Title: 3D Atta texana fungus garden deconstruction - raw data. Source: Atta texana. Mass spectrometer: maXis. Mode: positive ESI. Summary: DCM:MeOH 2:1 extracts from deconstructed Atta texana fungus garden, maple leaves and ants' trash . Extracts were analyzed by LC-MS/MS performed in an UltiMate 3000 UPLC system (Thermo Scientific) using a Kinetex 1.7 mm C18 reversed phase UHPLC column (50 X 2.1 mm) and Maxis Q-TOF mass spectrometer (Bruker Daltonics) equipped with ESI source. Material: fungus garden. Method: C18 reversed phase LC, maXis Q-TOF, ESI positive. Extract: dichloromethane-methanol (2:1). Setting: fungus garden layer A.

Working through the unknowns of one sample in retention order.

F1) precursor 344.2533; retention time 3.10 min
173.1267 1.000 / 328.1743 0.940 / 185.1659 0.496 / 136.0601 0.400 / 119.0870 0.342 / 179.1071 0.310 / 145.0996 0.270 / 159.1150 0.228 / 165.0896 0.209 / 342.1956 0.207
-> The ion is C17H34N3O4+. This scan alone may not settle the call. Much of the strong signal is not assigned to this ion.

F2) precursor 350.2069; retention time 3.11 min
157.1334 1.000 C8H17N2O+ / 120.0801 0.951 C8H10N+ / 166.0854 0.814 C9H12NO2+ / 136.0614 0.496 / 163.1118 0.482 C11H15O+ / 237.1247 0.381 C15H15N3+• / 171.1168 0.370 C13H15+ / 185.1293 0.357 C9H17N2O2+ / 149.0962 0.356 C10H13O+ / 105.0699 0.345 C8H9+
-> Tentative composition C18H28N3O4+.
Ranked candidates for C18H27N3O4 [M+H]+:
19% Ala-Leu-Phe, CC(C)CC(NC(=O)C(C)N)C(=O)NC(Cc1ccccc1)C(=O)O
13% Leu-Ala-Phe, CC(C)CC(N)C(=O)NC(C)C(=O)NC(Cc1ccccc1)C(=O)O
8% Ala-Ile-Phe, CCC(C)C(NC(=O)C(C)N)C(=O)NC(Cc1ccccc1)C(=O)O
5% Ile-Ala-Phe, CCC(C)C(N)C(=O)NC(C)C(=O)NC(Cc1ccccc1)C(=O)O
55% none of these

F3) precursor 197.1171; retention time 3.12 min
133.1010 1.000 / 105.0700 0.926 C8H9+ / 107.0855 0.572 C8H11+ / 137.0956 0.338 C9H13O+ / 179.1063 0.325 C11H15O2+ / 109.1008 0.323 C8H13+ / 161.0957 0.215 C11H13O+ / 151.1113 0.208 C10H15O+ / 177.0893 0.171 / 119.0867 0.170
-> [M+H]+ of C11H16O3, probably Loliolide, CC1(C)CC(O)CC2(C)OC(=O)C=C12.
Ranked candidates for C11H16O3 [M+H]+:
84% Loliolide, CC1(C)CC(O)CC2(C)OC(=O)C=C12
16% none of these

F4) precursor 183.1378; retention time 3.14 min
123.1169 1.000 C9H15+ / 121.1001 0.192 C9H13+ / 105.0690 0.147 C8H9+ / 147.1153 0.111 / 95.0851 0.090 C7H11+ / 124.1200 0.085 / 119.0851 0.077 C9H11+ / 107.0843 0.048 / 122.1004 0.038 / 96.0874 0.035
-> C11H19O2+; most likely C11H18O2 as [M+H]+. No structure assigned. This scan alone may not settle the call.

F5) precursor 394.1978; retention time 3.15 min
201.1232 1.000 C9H17N2O3+ / 120.0810 0.286 C8H10N+ / 141.1021 0.194 C7H13N2O+ / 156.1019 0.181 C8H14NO2+ / 166.0858 0.141 C9H12NO2+ / 183.1124 0.109 C9H15N2O2+ / 135.0800 0.097 C9H11O+ / 180.1020 0.088 C10H14NO2+ / 229.1199 0.084 / 169.0954 0.082
-> C19H28N3O6+; most likely C19H27N3O6 as [M+H]+. No structure assigned.
Ranked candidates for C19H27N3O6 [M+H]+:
6% Asp-Ile-Phe, CCC(C)C(NC(=O)C(N)CC(=O)O)C(=O)NC(Cc1ccccc1)C(=O)O
5% Asp-Leu-Phe, CC(C)CC(NC(=O)C(N)CC(=O)O)C(=O)NC(Cc1ccccc1)C(=O)O
89% none of these

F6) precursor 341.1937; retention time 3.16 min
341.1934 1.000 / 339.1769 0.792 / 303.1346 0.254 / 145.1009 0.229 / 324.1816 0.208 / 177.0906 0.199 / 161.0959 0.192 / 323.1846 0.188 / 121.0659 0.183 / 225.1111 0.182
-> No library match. Formula: undetermined.

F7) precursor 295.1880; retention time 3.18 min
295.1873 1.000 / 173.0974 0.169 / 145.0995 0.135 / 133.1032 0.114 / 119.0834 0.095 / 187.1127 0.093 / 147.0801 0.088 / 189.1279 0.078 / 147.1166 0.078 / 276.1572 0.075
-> Tentative composition C15H28NaO4+. This ion alone may not settle the call.

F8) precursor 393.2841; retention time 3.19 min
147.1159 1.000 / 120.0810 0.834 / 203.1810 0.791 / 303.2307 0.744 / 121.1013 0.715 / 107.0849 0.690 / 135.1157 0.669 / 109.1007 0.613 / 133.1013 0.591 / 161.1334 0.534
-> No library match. Formula: undetermined. Low-mass fragments fit 147.1159 C11H15+, 121.1013 C9H13+, 120.0810 C8H10N+, 109.1007 C8H13+, 107.0849 C8H11+.
